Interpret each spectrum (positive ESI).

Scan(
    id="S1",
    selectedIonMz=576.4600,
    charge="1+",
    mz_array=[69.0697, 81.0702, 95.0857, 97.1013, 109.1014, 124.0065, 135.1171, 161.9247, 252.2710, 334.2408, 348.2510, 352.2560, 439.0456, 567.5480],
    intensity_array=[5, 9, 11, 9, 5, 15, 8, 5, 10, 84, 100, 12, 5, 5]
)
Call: Ion formula C33H63NNaO5+; adduct and structure open. A better scan would help confirm this. Retention 24.5 min.

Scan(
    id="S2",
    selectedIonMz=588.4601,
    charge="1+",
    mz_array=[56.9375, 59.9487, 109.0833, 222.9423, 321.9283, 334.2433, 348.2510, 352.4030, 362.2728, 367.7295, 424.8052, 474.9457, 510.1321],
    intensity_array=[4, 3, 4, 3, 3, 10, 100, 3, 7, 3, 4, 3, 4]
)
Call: Likely formula C34H63NO5 ([M+Na]+, ion C34H63NNaO5+). Class: Carboxylic acids and derivatives. A better scan would help confirm this. Retention 24.2 min.
Peak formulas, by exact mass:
  m/z 348.2510 C19H35NNaO3+
Chance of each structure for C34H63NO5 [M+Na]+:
  0.28 CC(C)CCCCCCCC=CCCC(=O)OC(CCCCCCCCCCCC(C)C)CC(=O)NCC(=O)O
  0.13 CCCCCC=CCCCCCCCC(=O)OC(CCCCCCCC)CCCCCCCC(=O)NCC(=O)O
  0.03 2-[9-[(Z)-tetradec-9-enoyl]oxyoctadecanoylamino]acetic acid, CCCCC=CCCCCCCCC(=O)OC(CCCCCCCCC)CCCCCCCC(=O)NCC(=O)O
  0.56 none of these

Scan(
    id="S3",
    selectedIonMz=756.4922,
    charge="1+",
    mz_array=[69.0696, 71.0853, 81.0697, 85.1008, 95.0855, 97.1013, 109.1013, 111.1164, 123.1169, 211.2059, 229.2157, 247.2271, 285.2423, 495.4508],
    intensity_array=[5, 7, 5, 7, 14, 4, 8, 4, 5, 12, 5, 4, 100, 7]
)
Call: Probably SQDG 28:0, C37H70O12S, as [M+NH4]+. Retention 24.5 min.
Peak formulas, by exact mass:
  m/z 69.0696 C5H9+
  m/z 71.0853 C5H11+
  m/z 81.0697 C6H9+
  m/z 85.1008 C6H13+
  m/z 95.0855 C7H11+
  m/z 109.1013 C8H13+
  m/z 123.1169 C9H15+
  m/z 211.2059 C14H27O+
  m/z 229.2157 C14H29O2+
  m/z 285.2423 C17H33O3+

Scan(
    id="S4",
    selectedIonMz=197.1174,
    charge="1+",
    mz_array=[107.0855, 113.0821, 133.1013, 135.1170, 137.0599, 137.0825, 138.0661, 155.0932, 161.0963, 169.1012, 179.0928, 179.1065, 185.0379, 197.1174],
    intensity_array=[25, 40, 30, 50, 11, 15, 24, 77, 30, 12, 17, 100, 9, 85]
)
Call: Likely Loliolide, CC1(C)CC(O)CC2(C)OC(=O)C=C12 (C11H16O3, [M+H]+). Retention 25.1 min.
Peak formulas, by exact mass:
  m/z 107.0855 C8H11+ (C3H6O3 lost)
  m/z 133.1013 C10H13+ (CH2O2 + H2O lost)
  m/z 135.1170 C10H15+ (CH2O3 lost)
  m/z 137.0599 C8H9O2+ (C3H8O lost)
  m/z 161.0963 C11H13O+ (2 H2O lost)
  m/z 179.1065 C11H15O2+ (H2O lost)
  m/z 197.1174 C11H17O3+ (precursor)
Chance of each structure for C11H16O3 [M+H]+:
  0.77 Loliolide, CC1(C)CC(O)CC2(C)OC(=O)C=C12
  0.23 none of these

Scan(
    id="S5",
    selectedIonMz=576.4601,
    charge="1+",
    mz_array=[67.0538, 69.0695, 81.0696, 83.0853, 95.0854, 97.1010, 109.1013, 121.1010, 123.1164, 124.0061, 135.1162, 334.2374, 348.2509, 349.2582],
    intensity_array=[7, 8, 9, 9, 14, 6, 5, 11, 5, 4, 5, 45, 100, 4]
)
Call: Likely NAGly 15:0/16:0, CCCCCCCCCCCCCCC(=O)OC(CCCCCCCC)CCCCCCC(=O)NCC(=O)O or a close isomer (C33H63NO5, [M+Na]+). Class: Carboxylic acids and derivatives. A better scan would help confirm this. Retention 24.3 min.
Peak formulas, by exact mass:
  m/z 67.0538 C5H7+
  m/z 69.0695 C5H9+
  m/z 81.0696 C6H9+
  m/z 83.0853 C6H11+
  m/z 95.0854 C7H11+
  m/z 97.1010 C7H13+
  m/z 109.1013 C8H13+
  m/z 121.1010 C9H13+
  m/z 123.1164 C9H15+
  m/z 135.1162 C10H15+
  m/z 348.2509 C19H35NNaO3+
Chance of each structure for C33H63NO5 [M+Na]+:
  0.26 Topostin B-553, CCCCCCCCCCCCCC(CC(=O)NCC(=O)O)OC(=O)CCCCCCCCCCCC(C)C
  0.24 NAGly 15:0/16:0, CCCCCCCCCCCCCCC(=O)OC(CCCCCCCC)CCCCCCC(=O)NCC(=O)O
  0.07 CC(C)CCCCCCCCCCCC(=O)OC(CCCCCCCCCCC(C)C)CC(=O)NCC(=O)O
  0.05 CC(C)CCCCCCCCCCCC(CC(=O)NCC(=O)O)OC(=O)CCCCCCCCCCC(C)C
  0.38 none of these

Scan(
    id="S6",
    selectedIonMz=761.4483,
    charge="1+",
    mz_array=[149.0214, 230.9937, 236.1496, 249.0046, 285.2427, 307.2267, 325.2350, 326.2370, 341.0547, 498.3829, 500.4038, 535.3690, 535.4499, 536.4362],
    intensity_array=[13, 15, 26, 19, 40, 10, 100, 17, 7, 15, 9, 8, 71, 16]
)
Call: Tentatively the lipid SQDG 28:0 (C37H70O12S, [M+Na]+). A better scan would help confirm this. Retention 24.7 min.
Peak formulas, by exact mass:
  m/z 149.0214 C6H6NaO3+
  m/z 230.9937 C6H8NaO6S+
  m/z 249.0046 C6H10NaO7S+
  m/z 285.2427 C17H33O3+
  m/z 307.2267 C19H31O3+
  m/z 325.2350 C17H34NaO4+

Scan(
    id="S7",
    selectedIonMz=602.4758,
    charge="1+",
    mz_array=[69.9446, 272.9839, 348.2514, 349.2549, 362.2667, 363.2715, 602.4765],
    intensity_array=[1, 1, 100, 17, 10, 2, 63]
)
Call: Tentatively COC(=O)CNC(=O)CC(CCCCCCCCCCCC(C)C)OC(=O)CCC=CCCCCCCCC(C)C or a related isomer (C35H65NO5, [M+Na]+). Class: Carboxylic acids and derivatives. Retention 24.8 min.
Peak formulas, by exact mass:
  m/z 348.2514 C19H35NNaO3+
  m/z 362.2667 C20H37NNaO3+
  m/z 602.4765 C35H65NNaO5+ (precursor)
Chance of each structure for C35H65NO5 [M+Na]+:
  0.18 2-[9-[(Z)-hexadec-9-enoyl]oxyheptadecanoylamino]acetic acid, CCCCCCC=CCCCCCCCC(=O)OC(CCCCCCCC)CCCCCCCC(=O)NCC(=O)O
  0.07 COC(=O)CNC(=O)CC(CCCCCCCCCCCC(C)C)OC(=O)CCC=CCCCCCCCC(C)C
  0.04 CC(C)CCCCCCCCC=CCCC(=O)OC(CCCCCCCCCCCC(C)C)CC(=O)NCC(=O)O (in silico)
  0.71 none of these

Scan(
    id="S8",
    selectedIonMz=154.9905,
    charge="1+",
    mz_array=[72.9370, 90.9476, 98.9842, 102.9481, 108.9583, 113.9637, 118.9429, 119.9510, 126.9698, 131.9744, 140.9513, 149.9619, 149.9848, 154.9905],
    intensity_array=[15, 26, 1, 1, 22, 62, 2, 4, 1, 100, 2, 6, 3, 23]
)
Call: Likely inorganic or metal-containing ion. Retention 25.0 min.

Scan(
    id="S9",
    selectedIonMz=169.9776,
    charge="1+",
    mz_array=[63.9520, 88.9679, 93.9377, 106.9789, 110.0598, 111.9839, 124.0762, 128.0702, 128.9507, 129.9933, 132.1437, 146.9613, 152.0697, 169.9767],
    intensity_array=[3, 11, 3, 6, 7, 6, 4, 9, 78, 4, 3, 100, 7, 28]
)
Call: Likely inorganic or metal-containing ion. Retention 25.0 min.

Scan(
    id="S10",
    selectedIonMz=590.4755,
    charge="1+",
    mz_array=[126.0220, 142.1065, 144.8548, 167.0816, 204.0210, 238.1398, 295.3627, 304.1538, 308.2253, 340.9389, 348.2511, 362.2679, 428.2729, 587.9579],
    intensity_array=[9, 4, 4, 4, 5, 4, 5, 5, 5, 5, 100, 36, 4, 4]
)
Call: Likely formula C34H65NO5 ([M+Na]+, ion C34H65NNaO5+). Class: Carboxylic acids and derivatives. A better scan would help confirm this. Retention 24.9 min.
Peak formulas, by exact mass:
  m/z 348.2511 C19H35NNaO3+
Chance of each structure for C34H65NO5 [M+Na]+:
  0.30 CC(C)CCCCCCCCCCCC(=O)OC(CCCCCCCCCCCC(C)C)CC(=O)NCC(=O)O
  0.17 NAGly 15:0/17:0, CCCCCCCCCCCCCCC(=O)OC(CCCCCCCC)CCCCCCCC(=O)NCC(=O)O
  0.06 CCCCCCCCCCCCCCC(CC(=O)NCC(=O)O)OC(=O)CCCCCCCCCCCC(C)C
  0.47 none of these

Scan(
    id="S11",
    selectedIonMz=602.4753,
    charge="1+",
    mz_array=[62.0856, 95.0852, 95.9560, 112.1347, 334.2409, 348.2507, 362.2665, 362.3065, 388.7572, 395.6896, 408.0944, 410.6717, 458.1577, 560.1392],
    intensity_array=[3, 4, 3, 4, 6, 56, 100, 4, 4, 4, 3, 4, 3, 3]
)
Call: Tentative composition C35H65NNaO5+. A better scan would help confirm this. Retention 24.6 min.
Peak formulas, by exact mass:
  m/z 95.0852 C7H11+
  m/z 348.2507 C19H35NNaO3+
  m/z 362.2665 C20H37NNaO3+

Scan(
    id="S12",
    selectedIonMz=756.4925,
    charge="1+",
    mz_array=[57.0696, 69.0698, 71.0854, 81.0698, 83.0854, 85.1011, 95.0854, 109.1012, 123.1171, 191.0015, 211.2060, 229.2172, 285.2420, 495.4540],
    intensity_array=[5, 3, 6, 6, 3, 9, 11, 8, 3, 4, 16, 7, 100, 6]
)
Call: Probably SQDG 28:0, C37H70O12S, as [M+NH4]+. Retention 24.3 min.
Peak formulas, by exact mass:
  m/z 57.0696 C4H9+
  m/z 71.0854 C5H11+
  m/z 81.0698 C6H9+
  m/z 85.1011 C6H13+
  m/z 95.0854 C7H11+
  m/z 109.1012 C8H13+
  m/z 191.0015 C6H7O5S+
  m/z 211.2060 C14H27O+
  m/z 285.2420 C17H33O3+

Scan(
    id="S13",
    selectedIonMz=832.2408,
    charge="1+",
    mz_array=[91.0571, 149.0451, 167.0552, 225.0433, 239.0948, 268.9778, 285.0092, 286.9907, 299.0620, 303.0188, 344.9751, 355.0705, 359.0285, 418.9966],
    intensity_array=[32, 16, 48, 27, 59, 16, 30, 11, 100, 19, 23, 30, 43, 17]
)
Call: Likely siloxane background ion. Retention 24.2 min.

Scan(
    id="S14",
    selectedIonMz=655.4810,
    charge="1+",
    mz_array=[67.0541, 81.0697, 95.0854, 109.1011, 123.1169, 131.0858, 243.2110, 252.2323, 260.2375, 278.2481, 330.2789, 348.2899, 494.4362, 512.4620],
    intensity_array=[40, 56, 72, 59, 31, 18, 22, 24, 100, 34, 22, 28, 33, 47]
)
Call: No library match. Ranked ion formulas (unconfirmed): C36H68N2O6P+, score 0.19. Fragments with one fitting formula: 131.0858 C10H11+, 123.1169 C9H15+, 109.1011 C8H13+, 95.0854 C7H11+, 81.0697 C6H9+, 67.0541 C5H7+. Retention 24.9 min.

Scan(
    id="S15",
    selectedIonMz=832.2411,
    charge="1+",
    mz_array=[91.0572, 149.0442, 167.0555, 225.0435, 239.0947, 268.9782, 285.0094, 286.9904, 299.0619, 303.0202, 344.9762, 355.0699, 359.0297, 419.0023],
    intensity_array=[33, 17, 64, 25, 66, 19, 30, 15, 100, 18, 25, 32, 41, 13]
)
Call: Likely siloxane background ion. Retention 24.2 min.

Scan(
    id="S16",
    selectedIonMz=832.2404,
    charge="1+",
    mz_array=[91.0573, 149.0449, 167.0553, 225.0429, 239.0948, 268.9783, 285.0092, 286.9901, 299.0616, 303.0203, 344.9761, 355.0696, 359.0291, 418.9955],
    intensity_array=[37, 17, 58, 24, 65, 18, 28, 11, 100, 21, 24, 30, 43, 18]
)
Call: Likely siloxane background ion. Retention 24.4 min.

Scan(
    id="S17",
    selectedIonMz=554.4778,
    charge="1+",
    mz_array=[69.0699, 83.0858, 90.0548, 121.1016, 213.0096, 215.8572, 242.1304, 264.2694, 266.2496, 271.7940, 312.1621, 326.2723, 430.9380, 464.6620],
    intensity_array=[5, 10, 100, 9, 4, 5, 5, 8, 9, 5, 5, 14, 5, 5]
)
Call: Likely formula C33H63NO5 ([M+H]+, ion C33H64NO5+). Class: Carboxylic acids and derivatives. A better scan would help confirm this. Retention 24.4 min.
Peak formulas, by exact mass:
  m/z 69.0699 C5H9+
  m/z 83.0858 C6H11+
  m/z 90.0548 C3H8NO2+
  m/z 121.1016 C9H13+
  m/z 264.2694 C18H34N+

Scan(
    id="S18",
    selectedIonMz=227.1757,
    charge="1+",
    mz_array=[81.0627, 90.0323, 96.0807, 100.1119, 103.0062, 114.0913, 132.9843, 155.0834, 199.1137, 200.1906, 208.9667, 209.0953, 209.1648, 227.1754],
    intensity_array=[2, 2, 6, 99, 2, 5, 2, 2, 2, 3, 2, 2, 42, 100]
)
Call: Likely formula C12H22N2O2 ([M+H]+, ion C12H23N2O2+). Retention 25.0 min.
Peak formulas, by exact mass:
  m/z 96.0807 C6H10N+
  m/z 100.1119 C6H14N+
  m/z 114.0913 C6H12NO+
  m/z 209.1648 C12H21N2O+ (H2O lost)
  m/z 227.1754 C12H23N2O2+ (precursor)
Chance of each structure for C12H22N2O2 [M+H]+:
  0.37 1,8-diazacyclotetradecane-2,7-dione, O=C1CCCCC(=O)NCCCCCCN1
  0.63 none of these

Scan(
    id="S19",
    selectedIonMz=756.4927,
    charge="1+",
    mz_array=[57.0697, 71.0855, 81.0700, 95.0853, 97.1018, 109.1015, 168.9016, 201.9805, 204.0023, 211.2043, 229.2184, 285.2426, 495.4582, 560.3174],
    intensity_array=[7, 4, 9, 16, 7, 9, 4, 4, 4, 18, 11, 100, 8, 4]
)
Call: Probably SQDG 28:0, C37H70O12S, as [M+NH4]+. Retention 24.3 min.
Peak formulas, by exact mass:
  m/z 57.0697 C4H9+
  m/z 71.0855 C5H11+
  m/z 81.0700 C6H9+
  m/z 95.0853 C7H11+
  m/z 97.1018 C7H13+
  m/z 109.1015 C8H13+
  m/z 201.9805 C6H4NO5S+
  m/z 285.2426 C17H33O3+
  m/z 495.4582 C32H63OS+

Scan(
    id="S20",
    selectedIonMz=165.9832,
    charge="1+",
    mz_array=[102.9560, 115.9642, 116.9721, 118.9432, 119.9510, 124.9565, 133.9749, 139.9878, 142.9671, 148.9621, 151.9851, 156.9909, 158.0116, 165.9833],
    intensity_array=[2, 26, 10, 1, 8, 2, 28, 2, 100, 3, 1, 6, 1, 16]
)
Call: Likely inorganic or metal-containing ion. Retention 24.9 min.

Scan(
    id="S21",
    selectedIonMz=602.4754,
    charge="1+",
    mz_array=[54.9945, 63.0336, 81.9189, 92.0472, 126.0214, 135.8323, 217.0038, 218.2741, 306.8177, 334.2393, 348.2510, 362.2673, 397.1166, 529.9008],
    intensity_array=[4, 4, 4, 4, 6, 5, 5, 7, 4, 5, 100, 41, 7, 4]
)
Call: Tentative composition C35H65NNaO5+. A better scan would help confirm this. Retention 24.6 min.
Peak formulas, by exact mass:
  m/z 92.0472 C4H7NNa+
  m/z 348.2510 C19H35NNaO3+
  m/z 362.2673 C20H37NNaO3+

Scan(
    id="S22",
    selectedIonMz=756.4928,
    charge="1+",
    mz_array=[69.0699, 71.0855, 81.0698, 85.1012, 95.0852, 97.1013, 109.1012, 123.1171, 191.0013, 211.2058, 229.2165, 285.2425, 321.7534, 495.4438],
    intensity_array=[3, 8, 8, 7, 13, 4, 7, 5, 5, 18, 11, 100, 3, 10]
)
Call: Probably SQDG 28:0, C37H70O12S, as [M+NH4]+. Retention 24.4 min.
Peak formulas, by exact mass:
  m/z 71.0855 C5H11+
  m/z 81.0698 C6H9+
  m/z 85.1012 C6H13+
  m/z 95.0852 C7H11+
  m/z 97.1013 C7H13+
  m/z 109.1012 C8H13+
  m/z 123.1171 C9H15+
  m/z 191.0013 C6H7O5S+
  m/z 211.2058 C14H27O+
  m/z 229.2165 C14H29O2+
  m/z 285.2425 C17H33O3+
  m/z 495.4438 C34H57NO+•

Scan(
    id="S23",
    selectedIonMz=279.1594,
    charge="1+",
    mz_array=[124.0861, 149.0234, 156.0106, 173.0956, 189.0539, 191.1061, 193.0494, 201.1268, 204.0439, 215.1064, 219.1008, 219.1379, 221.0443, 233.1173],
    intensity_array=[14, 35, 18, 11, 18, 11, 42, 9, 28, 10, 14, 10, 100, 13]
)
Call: Tentative composition C16H23O4+. Retention 25.1 min.

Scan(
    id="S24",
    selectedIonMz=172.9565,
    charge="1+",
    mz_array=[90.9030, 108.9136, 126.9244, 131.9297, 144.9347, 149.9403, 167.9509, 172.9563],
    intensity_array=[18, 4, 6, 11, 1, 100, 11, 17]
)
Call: Likely inorganic or metal-containing ion. Retention 25.0 min.

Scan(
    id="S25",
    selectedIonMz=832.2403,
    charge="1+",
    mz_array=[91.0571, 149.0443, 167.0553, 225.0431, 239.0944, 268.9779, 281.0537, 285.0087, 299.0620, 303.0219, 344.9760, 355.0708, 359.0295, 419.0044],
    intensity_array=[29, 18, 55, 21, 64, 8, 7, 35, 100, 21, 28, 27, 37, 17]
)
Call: Likely siloxane background ion. Retention 24.5 min.

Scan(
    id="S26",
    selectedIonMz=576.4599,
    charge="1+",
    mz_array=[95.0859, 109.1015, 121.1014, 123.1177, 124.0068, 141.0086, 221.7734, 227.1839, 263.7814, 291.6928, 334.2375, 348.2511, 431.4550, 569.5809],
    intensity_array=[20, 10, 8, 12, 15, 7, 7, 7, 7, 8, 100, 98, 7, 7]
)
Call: Ion formula C33H63NNaO5+; adduct and structure open. Class: Carboxylic acids and derivatives. A better scan would help confirm this. Retention 24.3 min.
Peak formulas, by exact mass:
  m/z 95.0859 C7H11+
  m/z 109.1015 C8H13+
  m/z 121.1014 C9H13+
  m/z 123.1177 C9H15+
  m/z 348.2511 C19H35NNaO3+

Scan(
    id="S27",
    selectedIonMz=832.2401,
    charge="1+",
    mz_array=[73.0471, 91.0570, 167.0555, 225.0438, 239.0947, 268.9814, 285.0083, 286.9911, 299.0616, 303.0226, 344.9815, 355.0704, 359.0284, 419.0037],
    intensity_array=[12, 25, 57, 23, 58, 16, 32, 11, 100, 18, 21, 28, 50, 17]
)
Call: Likely siloxane background ion. Retention 24.5 min.

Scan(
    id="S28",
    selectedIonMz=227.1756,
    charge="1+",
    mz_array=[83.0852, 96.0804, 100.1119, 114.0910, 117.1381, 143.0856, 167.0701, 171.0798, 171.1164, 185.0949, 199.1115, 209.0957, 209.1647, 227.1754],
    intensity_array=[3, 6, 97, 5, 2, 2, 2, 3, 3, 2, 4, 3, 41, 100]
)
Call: Likely formula C12H22N2O2 ([M+H]+, ion C12H23N2O2+). Retention 25.1 min.
Peak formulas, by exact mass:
  m/z 96.0804 C6H10N+
  m/z 100.1119 C6H14N+
  m/z 114.0910 C6H12NO+
  m/z 209.1647 C12H21N2O+ (H2O lost)
  m/z 227.1754 C12H23N2O2+ (precursor)
Chance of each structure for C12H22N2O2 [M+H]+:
  0.37 1,8-diazacyclotetradecane-2,7-dione, O=C1CCCCC(=O)NCCCCCCN1
  0.63 none of these

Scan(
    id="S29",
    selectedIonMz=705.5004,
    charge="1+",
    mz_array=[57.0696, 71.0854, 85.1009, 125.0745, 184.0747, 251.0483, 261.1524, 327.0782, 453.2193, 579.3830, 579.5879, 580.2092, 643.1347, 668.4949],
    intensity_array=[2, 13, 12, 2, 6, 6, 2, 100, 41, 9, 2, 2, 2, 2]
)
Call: Tentative composition C45H70O4P+. Class: Organic phosphoric acids and derivatives. Retention 24.3 min.
Peak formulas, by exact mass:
  m/z 71.0854 C5H11+
  m/z 85.1009 C6H13+
  m/z 327.0782 C18H16O4P+
  m/z 453.2193 C27H34O4P+
Chance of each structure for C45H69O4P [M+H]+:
  0.09 tris(2-nonylphenyl) phosphate, CCCCCCCCCc1ccccc1OP(=O)(Oc1ccccc1CCCCCCCCC)Oc1ccccc1CCCCCCCCC
  0.07 tris[2-(7-methyloctyl)phenyl] phosphate, CC(C)CCCCCCc1ccccc1OP(=O)(Oc1ccccc1CCCCCCC(C)C)Oc1ccccc1CCCCCCC(C)C
  0.07 tris(4-nonylphenyl) phosphate, CCCCCCCCCc1ccc(OP(=O)(Oc2ccc(CCCCCCCCC)cc2)Oc2ccc(CCCCCCCCC)cc2)cc1
  0.04 CCCCCCC(C)(C)c1ccc(OP(=O)(Oc2ccc(C(C)(C)CCCCCC)cc2)Oc2ccc(C(C)(C)CCCCCC)cc2)cc1 (in silico)
  0.73 none of these

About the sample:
Source given for the study: environmental samples
MS platform: Q Exactive
Preparation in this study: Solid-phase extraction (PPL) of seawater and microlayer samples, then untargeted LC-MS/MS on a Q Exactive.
Setting: seaspray mesocosm
Extract: solid-phase extraction (PPL)
Material: total organic matter
Title: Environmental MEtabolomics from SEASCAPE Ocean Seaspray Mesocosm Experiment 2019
